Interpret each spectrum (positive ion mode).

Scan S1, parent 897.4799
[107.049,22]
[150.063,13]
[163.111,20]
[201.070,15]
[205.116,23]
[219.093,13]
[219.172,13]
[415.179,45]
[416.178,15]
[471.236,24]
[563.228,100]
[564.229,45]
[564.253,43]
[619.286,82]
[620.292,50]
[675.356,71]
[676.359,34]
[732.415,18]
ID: Tentative composition C53H69O12+. Estimated probability 0.57. Retention 9.8 min.
Annotated peaks: 107.049 C7H7O+; 163.111 C11H15O+; 201.070 C16H9+; 416.178 C30H24O2+•; 563.228 C32H35O9+; 619.286 C36H43O9+; 675.356 C40H51O9+; 732.415 C51H56O4+•
Possible structures for C53H68O12 [M+H]+ (probability): CC(C)(C)c1cc(CCC(=O)OCC(COC(=O)CCc2ccc(O)cc2)(COC(=O)CCc2ccc(O)cc2)COC(=O)CCc2cc(C(C)(C)C)c(O)c(C(C)(C)C)c2)ccc1O (in silico): 0.14; other: 0.86

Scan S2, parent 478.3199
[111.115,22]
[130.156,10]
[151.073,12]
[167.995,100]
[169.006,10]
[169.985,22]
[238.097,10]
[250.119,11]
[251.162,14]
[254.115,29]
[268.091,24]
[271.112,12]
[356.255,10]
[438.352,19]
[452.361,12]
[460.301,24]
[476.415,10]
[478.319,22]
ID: Tentative composition C27H44NO6+. A better scan would help confirm this. Much of the strong signal is not assigned to this ion. Retention 9.6 min.

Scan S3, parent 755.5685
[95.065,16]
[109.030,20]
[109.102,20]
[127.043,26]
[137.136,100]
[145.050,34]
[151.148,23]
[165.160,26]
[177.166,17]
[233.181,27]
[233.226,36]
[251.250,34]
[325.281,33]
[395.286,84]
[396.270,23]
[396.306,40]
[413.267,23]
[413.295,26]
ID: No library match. No formula scored well. By mass alone: 109.102 C8H13+. Retention 9.4 min.

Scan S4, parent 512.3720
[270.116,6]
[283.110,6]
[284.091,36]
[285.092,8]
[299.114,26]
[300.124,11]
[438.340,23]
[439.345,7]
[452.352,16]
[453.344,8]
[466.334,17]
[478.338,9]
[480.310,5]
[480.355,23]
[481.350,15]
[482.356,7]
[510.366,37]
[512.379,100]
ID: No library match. No formula scored well. Neutral losses: C2H6O to 466.334, C2H4O2 to 452.352. Retention 9.3 min.

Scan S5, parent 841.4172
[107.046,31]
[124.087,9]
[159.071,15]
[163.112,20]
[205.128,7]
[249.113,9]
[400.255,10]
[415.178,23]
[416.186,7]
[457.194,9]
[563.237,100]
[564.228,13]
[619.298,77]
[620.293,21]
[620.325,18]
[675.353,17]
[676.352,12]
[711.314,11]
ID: Tentative composition C49H61O12+. A better scan would help confirm this. Much of the strong signal is not assigned to this ion. Retention 9.8 min.

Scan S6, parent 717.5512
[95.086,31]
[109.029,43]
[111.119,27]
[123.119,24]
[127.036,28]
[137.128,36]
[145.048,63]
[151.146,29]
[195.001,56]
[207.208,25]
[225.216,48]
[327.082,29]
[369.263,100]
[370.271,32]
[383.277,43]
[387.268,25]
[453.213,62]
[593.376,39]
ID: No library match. No formula scored well. By mass alone: 95.086 C7H11+. Retention 9.1 min.

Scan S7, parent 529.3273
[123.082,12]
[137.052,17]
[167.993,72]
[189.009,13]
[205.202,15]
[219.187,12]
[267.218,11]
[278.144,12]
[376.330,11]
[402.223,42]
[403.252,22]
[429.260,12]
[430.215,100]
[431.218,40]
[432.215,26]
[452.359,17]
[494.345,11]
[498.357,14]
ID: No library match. No formula scored well. By mass alone: 123.082 C8H11O+. Retention 9.5 min.

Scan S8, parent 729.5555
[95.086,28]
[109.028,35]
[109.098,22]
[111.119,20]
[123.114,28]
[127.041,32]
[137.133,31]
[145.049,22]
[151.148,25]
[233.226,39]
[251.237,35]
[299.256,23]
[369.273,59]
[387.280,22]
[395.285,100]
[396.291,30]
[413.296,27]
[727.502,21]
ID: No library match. No formula scored well. By mass alone: 151.148 C11H19+, 137.133 C10H17+, 95.086 C7H11+. Retention 9.1 min.

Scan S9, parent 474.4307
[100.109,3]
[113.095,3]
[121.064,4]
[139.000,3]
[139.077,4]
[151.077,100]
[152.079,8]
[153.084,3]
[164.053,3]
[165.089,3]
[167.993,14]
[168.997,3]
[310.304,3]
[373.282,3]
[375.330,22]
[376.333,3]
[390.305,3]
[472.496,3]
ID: Tentative composition C31H56NO2+. Estimated probability 0.69. Retention 9.1 min.
Annotated peaks: 151.077 C9H11O2+

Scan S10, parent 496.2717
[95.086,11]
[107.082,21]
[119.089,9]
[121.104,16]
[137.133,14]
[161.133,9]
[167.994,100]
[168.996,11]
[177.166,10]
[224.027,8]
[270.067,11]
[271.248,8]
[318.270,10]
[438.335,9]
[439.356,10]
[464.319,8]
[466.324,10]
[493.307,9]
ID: Tentative composition C26H42NO6S+. Estimated probability 0.55. Retention 9.1 min.
Annotated peaks: 95.086 C7H11+; 119.089 C6H15S+; 137.133 C10H17+; 161.133 C12H17+

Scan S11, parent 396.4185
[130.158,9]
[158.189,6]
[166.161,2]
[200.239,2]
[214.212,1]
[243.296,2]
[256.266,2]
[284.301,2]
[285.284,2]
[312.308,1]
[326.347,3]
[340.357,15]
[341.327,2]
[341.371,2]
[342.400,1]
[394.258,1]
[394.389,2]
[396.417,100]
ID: Tentative composition C26H54NO+. Likely class: Fatty Acyls. Estimated probability 0.84. Retention 9.8 min.
Annotated peaks: 130.158 C8H20N+; 200.239 C13H30N+; 256.266 C16H34NO+; 340.357 C22H46NO+ loss of C4H8; 396.417 C26H54NO+ precursor
Possible structures for C26H53NO [M+H]+ (probability): N,N-dibutyloctadecanamide, CCCCCCCCCCCCCCCCCC(=O)N(CCCC)CCCC: 0.20; N-(2-methylpropyl)docosanamide, CCCCCCCCCCCCCCCCCCCCCC(=O)NCC(C)C: 0.04; other: 0.76

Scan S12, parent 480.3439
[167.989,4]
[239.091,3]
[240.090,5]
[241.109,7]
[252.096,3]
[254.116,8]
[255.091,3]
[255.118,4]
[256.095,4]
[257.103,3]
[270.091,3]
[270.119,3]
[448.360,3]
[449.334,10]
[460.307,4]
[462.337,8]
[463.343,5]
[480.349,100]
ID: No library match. No formula scored well. Neutral losses: H2O to 462.337. Retention 9.6 min.

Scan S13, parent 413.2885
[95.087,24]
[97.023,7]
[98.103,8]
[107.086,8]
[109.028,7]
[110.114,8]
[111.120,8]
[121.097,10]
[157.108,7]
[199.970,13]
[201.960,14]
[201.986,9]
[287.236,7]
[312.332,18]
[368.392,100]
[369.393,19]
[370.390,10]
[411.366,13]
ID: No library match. No formula scored well. By mass alone: 121.097 C4H13N2O2+, 107.086 C8H11+. Retention 9.3 min.

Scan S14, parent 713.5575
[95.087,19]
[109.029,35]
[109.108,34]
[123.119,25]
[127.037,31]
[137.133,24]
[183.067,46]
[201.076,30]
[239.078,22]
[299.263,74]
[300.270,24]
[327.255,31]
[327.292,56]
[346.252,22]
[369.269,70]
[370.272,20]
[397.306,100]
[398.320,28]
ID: Tentative composition C41H77O9+. This ion alone may not settle the call. Much of the strong signal is not assigned to this ion. Retention 9.4 min.

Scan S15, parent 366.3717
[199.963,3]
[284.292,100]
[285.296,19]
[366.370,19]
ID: Tentative composition C24H48NO+. A better scan would help confirm this. Retention 9.0 min.

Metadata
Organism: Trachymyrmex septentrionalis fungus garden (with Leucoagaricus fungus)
Acquired on: maXis
Study design: Fungus gardens of the ant Trachymyrmex septentrionalis were collected from colonies at several sites and extracted with dichloromethane-methanol. The study is a survey of fungus garden chemistry by LC-MS/MS, with solvent blanks and standard mixes as controls.
Run details: method: UPLC C18 reversed phase, maXis Q-TOF, ESI positive; material: fungus garden; health: healthy; setting: North Carolina (colony collection site); latitude and longitude as deposited: 34.39 N, 79.00 W; extract: dichloromethane-methanol 2:1
Dataset: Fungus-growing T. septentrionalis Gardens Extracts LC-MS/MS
